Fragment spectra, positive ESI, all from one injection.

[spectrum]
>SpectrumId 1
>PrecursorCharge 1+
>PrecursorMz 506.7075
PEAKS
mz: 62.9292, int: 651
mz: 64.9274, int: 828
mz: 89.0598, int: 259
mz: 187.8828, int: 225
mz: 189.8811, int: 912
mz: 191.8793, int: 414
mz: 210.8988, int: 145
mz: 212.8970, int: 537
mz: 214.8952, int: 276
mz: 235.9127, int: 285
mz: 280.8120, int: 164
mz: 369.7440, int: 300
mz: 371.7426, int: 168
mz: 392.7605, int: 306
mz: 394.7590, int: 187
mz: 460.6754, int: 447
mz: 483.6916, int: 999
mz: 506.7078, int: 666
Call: Reads as inorganic or metal-containing ion. Elutes at 3.1 min. Collision energy 53.

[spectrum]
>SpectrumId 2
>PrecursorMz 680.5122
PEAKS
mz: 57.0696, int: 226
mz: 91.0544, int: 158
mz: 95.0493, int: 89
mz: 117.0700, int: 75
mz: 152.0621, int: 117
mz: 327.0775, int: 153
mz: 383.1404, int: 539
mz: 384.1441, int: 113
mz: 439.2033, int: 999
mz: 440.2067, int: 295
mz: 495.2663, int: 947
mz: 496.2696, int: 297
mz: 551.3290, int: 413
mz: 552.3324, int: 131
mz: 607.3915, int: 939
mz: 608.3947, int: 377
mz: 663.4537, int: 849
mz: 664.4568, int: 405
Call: By mass alone: 117.0700 C9H9+, 95.0493 C6H7O+, 91.0544 C7H7+, 57.0696 C4H9+. Formula: undetermined. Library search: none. The spectrum may be mixed. Elutes at 3.1 min. Collision energy 53.

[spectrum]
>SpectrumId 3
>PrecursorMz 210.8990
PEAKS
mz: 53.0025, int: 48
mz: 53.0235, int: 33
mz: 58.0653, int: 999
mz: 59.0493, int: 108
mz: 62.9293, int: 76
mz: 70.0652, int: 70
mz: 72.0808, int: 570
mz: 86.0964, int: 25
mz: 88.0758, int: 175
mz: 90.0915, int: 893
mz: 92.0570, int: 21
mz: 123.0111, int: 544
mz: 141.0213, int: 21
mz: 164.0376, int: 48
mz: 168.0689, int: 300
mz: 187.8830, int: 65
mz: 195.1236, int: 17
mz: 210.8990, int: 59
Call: Formula: undetermined. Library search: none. Elutes at 3.1 min. Collision energy 53.

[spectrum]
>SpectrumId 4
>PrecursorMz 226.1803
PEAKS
mz: 55.0544, int: 12
mz: 67.0544, int: 11
mz: 81.0698, int: 17
mz: 83.0856, int: 51 C6H11+ loss of C7H13NO2
mz: 95.0858, int: 11
mz: 100.1122, int: 999 C6H14N+ loss of C7H10O2
mz: 117.1386, int: 11
mz: 209.1650, int: 237
Call: Tentative composition C13H24NO2+. Elutes at 3.1 min. Collision energy 53.

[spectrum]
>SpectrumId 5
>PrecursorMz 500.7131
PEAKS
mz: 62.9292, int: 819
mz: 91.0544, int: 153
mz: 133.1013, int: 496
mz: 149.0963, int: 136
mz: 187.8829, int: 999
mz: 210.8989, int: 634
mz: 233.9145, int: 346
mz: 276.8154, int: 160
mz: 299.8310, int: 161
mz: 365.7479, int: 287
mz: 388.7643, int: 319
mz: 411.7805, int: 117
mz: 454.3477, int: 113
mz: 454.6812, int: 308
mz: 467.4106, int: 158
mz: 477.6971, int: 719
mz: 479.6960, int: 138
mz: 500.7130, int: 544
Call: Reads as inorganic or metal-containing ion. Elutes at 3.1 min. Collision energy 53.

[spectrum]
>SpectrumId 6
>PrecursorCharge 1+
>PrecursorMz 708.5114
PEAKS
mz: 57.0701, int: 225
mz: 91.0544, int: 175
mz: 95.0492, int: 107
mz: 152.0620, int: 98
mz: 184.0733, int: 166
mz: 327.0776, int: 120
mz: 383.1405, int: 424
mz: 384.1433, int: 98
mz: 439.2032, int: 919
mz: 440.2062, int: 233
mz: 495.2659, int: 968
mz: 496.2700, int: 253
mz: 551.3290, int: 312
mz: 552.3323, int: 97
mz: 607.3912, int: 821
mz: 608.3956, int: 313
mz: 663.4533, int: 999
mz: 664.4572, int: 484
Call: Losses from the precursor: C2H7N to 663.4533. By mass alone: 95.0492 C6H7O+, 91.0544 C7H7+, 57.0701 C4H9+. Candidate ion formulas, none certain: C44H71NO4P+ (73% of fragment height). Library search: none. Elutes at 3.1 min. Collision energy 53.

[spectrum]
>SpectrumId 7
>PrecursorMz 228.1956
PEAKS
mz: 55.0544, int: 26
mz: 67.0544, int: 13
mz: 81.0699, int: 13
mz: 83.0856, int: 60 C6H11+ loss of C7H15NO2
mz: 95.0856, int: 17
mz: 100.1122, int: 999 C6H14N+ loss of C7H12O2
mz: 101.1155, int: 78
mz: 175.1481, int: 10
mz: 209.1649, int: 211
mz: 210.1684, int: 35
Call: Tentative composition C13H26NO2+. This spectrum alone may not be enough to confirm it. The spectrum may be mixed. Elutes at 3.1 min. Collision energy 53.
Structure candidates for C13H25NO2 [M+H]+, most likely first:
  13-aminotridec-8-enoic acid, NCCCCC=CCCCCCCC(=O)O 46%
  something else 54%

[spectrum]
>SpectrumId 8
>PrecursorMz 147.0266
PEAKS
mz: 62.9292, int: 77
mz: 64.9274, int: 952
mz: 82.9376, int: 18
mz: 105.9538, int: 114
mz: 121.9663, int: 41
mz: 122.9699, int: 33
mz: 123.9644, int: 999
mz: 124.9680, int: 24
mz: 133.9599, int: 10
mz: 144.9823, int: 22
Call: Reads as inorganic or metal-containing ion. The spectrum may be mixed. Elutes at 3.1 min. Collision energy 53.

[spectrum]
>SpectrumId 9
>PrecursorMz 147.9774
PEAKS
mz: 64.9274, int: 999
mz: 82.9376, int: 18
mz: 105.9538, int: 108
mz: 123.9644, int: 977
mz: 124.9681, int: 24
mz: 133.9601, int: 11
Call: Reads as inorganic or metal-containing ion. The spectrum may be mixed. Elutes at 3.1 min. Collision energy 53.

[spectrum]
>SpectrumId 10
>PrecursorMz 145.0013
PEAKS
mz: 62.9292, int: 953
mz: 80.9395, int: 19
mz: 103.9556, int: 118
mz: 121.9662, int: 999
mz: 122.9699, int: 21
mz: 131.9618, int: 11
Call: Reads as inorganic or metal-containing ion. The spectrum may be mixed. Elutes at 3.0 min. Collision energy 53.

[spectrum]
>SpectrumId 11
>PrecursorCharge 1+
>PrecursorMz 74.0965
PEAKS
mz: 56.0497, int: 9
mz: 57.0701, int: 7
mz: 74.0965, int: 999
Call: Composition C4H12N+; not identified further. Elutes at 3.1 min. Collision energy 53.

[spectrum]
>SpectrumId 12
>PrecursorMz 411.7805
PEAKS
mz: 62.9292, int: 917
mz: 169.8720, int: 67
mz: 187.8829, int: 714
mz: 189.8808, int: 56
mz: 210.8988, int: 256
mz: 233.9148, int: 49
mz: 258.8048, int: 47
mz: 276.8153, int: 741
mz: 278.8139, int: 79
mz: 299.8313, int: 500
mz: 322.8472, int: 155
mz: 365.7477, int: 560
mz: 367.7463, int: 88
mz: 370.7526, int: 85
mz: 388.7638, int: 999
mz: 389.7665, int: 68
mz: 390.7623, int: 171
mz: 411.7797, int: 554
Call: Reads as inorganic or metal-containing ion. Elutes at 3.0 min. Collision energy 53.

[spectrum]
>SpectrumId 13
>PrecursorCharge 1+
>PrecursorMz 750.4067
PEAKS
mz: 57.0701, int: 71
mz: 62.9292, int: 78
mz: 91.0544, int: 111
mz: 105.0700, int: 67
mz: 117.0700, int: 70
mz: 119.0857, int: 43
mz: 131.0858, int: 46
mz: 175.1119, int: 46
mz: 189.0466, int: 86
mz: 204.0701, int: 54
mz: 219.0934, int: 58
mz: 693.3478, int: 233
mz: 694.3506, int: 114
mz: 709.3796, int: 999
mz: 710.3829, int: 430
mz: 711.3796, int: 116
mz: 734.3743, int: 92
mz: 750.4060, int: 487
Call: By mass alone: 117.0700 C9H9+, 105.0700 C8H9+, 91.0544 C7H7+, 57.0701 C4H9+. Formula: undetermined. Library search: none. Elutes at 3.1 min. Collision energy 53.

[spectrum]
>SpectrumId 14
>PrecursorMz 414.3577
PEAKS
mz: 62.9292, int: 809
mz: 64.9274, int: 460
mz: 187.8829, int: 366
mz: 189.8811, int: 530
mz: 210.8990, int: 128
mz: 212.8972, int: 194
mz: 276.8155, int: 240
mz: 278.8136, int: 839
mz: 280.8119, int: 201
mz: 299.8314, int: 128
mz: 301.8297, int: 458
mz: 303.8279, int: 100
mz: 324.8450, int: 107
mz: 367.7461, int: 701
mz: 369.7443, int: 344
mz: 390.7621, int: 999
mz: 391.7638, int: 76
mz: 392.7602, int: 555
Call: Tentative composition C24H48NO4+. Much of the strong signal is not assigned to this ion. The spectrum may be mixed. Elutes at 3.2 min. Collision energy 53.

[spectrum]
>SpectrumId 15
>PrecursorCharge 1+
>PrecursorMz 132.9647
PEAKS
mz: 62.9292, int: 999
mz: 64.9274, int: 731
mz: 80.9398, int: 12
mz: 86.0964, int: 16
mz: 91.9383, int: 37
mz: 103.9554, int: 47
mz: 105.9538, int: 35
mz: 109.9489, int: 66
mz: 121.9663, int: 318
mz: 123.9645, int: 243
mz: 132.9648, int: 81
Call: Reads as inorganic or metal-containing ion. Elutes at 3.1 min. Collision energy 53.

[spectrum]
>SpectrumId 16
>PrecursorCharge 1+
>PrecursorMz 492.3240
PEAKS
mz: 53.0387, int: 40 C4H5+
mz: 57.0702, int: 250 C4H9+
mz: 91.0543, int: 151 C7H7+
mz: 95.0493, int: 174 C6H7O+
mz: 117.0697, int: 46 C9H9+
mz: 152.0621, int: 89
mz: 251.0466, int: 841 C12H12O4P+
mz: 252.0498, int: 98
mz: 307.1093, int: 999 C16H20O4P+ loss of C12H27N
mz: 308.1127, int: 162
mz: 348.1363, int: 44
mz: 363.1717, int: 938 C20H28O4P+ loss of C8H19N
mz: 364.1750, int: 174
mz: 404.1988, int: 42
mz: 419.2343, int: 919 C24H36O4P+ loss of C4H11N
mz: 420.2379, int: 233
mz: 475.2974, int: 523 C28H44O4P+ loss of NH3
mz: 476.3011, int: 142
Call: [M+NH4]+ of C28H43O4P; best candidate, uncertain: bis(2,4-ditert-butylphenyl) hydrogen phosphate, CC(C)(C)c1ccc(OP(=O)(O)Oc2ccc(C(C)(C)C)cc2C(C)(C)C)c(C(C)(C)C)c1. Elutes at 3.0 min. Collision energy 53.
Structure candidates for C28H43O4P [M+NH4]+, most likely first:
  bis(2,4-ditert-butylphenyl) hydrogen phosphate, CC(C)(C)c1ccc(OP(=O)(O)Oc2ccc(C(C)(C)C)cc2C(C)(C)C)c(C(C)(C)C)c1 62%
  bis(2,6-ditert-butylphenyl) hydrogen phosphate, CC(C)(C)c1cccc(C(C)(C)C)c1OP(=O)(O)Oc1c(C(C)(C)C)cccc1C(C)(C)C 4%
  bis(3,5-ditert-butylphenyl) hydrogen phosphate, CC(C)(C)c1cc(OP(=O)(O)Oc2cc(C(C)(C)C)cc(C(C)(C)C)c2)cc(C(C)(C)C)c1 3%
  something else 31%

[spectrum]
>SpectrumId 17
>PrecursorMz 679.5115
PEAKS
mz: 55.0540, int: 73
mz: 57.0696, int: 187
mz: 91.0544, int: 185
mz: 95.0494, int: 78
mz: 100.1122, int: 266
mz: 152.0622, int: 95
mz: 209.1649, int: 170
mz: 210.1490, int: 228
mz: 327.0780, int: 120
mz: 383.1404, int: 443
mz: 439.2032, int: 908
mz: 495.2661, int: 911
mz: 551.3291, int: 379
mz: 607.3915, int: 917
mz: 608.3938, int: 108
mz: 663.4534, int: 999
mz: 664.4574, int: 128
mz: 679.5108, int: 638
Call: By mass alone: 100.1122 C6H14N+, 95.0494 C6H7O+, 91.0544 C7H7+, 57.0696 C4H9+, 55.0540 C4H7+. Formula: undetermined. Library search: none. Elutes at 3.0 min. Collision energy 53.

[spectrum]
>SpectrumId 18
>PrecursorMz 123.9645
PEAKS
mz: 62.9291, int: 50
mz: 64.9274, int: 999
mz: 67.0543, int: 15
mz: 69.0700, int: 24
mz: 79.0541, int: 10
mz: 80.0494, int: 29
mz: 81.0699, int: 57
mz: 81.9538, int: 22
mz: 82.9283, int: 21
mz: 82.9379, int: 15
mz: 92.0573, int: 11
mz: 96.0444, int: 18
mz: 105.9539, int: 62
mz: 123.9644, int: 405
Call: Reads as inorganic or metal-containing ion. Elutes at 3.1 min. Collision energy 53.

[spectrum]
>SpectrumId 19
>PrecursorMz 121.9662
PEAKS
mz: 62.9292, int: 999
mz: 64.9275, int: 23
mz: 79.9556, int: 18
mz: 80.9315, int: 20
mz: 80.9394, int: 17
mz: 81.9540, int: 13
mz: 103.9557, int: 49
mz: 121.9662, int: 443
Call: Reads as inorganic or metal-containing ion. Elutes at 3.1 min. Collision energy 53.

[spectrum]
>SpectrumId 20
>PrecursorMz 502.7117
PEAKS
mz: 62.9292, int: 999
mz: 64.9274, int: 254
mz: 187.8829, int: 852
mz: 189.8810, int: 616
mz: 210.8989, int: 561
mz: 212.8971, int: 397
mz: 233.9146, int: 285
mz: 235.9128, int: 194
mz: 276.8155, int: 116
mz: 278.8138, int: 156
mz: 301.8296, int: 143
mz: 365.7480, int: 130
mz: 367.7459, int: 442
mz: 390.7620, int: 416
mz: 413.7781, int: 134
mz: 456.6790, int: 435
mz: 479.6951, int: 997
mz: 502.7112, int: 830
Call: Reads as inorganic or metal-containing ion. Elutes at 3.0 min. Collision energy 53.

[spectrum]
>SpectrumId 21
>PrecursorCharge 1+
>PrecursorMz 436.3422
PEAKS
mz: 57.0701, int: 102 C4H9+
mz: 65.0387, int: 98 C5H5+
mz: 71.0856, int: 211 C5H11+
mz: 91.0543, int: 17
mz: 92.0602, int: 19
mz: 93.0336, int: 15
mz: 98.9845, int: 11
mz: 111.0440, int: 15
mz: 113.1325, int: 30
mz: 117.0698, int: 18
mz: 121.0285, int: 61 C7H5O2+
mz: 121.0396, int: 22
mz: 149.0234, int: 999 C8H5O3+
mz: 150.0267, int: 60
mz: 167.0340, int: 204 C8H7O4+
mz: 190.0500, int: 24
mz: 279.1601, int: 32
Call: Likely formula C26H42O4 ([M+NH4]+, ion C26H46NO4+). Elutes at 3.1 min. Collision energy 53.
Structure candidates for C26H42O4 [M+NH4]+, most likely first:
  Dinonyl phthalate, CCCCCCCCCOC(=O)c1ccccc1C(=O)OCCCCCCCCC 11%
  Octyl decyl phthalate, CCCCCCCCCCOC(=O)c1ccccc1C(=O)OCCCCCCCC 5%
  1-O-heptyl 2-O-undecyl benzene-1,2-dicarboxylate, CCCCCCCCCCCOC(=O)c1ccccc1C(=O)OCCCCCCC 4%
  bis(2-ethylheptyl) benzene-1,2-dicarboxylate, CCCCCC(CC)COC(=O)c1ccccc1C(=O)OCC(CC)CCCCC 3%
  something else 77%

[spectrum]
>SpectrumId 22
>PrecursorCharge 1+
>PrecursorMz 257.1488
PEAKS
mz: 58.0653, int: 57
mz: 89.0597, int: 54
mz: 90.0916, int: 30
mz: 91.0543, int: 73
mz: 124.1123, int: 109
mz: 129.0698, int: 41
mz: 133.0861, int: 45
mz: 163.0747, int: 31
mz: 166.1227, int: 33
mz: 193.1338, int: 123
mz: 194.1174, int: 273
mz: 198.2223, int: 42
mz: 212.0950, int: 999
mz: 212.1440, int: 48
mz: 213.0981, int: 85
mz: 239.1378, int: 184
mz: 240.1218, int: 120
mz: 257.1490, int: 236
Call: Losses from the precursor: NH3 to 240.1218, H2O to 239.1378, CH2O2 + H2O to 193.1338. By mass alone: 124.1123 C8H14N+, 91.0543 C7H7+, 89.0597 C4H9O2+, 58.0653 C3H8N+. Formula: undetermined. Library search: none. Elutes at 3.0 min. Collision energy 53.

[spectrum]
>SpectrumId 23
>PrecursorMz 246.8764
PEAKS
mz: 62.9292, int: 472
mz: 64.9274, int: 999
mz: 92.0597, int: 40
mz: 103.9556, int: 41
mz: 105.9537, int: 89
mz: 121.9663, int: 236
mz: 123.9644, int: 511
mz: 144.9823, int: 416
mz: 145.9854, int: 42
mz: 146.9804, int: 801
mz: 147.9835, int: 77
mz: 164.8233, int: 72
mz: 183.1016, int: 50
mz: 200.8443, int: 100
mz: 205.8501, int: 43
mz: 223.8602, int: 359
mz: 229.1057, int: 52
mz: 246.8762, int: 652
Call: Reads as inorganic or metal-containing ion. Elutes at 3.0 min. Collision energy 53.

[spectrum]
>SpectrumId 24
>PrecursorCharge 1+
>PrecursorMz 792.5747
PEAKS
mz: 57.0338, int: 41 C3H5O+
mz: 57.0701, int: 38
mz: 67.0544, int: 141 C5H7+
mz: 69.0700, int: 165 C5H9+
mz: 79.0543, int: 52 C6H7+
mz: 81.0700, int: 133 C6H9+
mz: 83.0856, int: 122 C6H11+
mz: 93.0700, int: 52 C7H9+
mz: 95.0857, int: 136 C7H11+
mz: 97.1014, int: 87 C7H13+
mz: 107.0857, int: 33
mz: 109.1013, int: 62 C8H13+
mz: 121.1012, int: 61 C9H13+
mz: 135.1170, int: 52 C10H15+
mz: 339.2890, int: 999 C21H39O3+
mz: 340.2926, int: 211
mz: 603.5350, int: 102 C39H71O4+ loss of C3H12NO6P
mz: 604.5386, int: 48
Call: Tentative composition C42H83NO10P+. Elutes at 3.0 min. Collision energy 53.

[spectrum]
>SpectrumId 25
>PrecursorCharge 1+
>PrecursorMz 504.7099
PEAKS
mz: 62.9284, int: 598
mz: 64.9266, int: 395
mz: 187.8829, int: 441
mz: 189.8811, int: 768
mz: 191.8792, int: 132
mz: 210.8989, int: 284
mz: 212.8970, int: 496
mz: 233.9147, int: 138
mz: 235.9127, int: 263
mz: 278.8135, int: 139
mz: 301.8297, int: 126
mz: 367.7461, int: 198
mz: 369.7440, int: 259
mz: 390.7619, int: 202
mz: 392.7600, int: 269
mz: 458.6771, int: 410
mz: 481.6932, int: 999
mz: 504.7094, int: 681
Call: Reads as inorganic or metal-containing ion. Elutes at 3.0 min. Collision energy 53.

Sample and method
Instrument: Thermo Q Exactive Orbitrap
Run details: method: MS/MS positive mode; run type: pooled QC; chromatography: HILIC; SeQuant ZIC-pHILIC (150 x 4.2 mm, 5 um); material: Cultured cells
Project: Chemoresistant Cancer Cell Lines are Characterized by Migratory, Amino Acid Metabolism, Protein Catabolism and IFN1 Signalling Perturbations
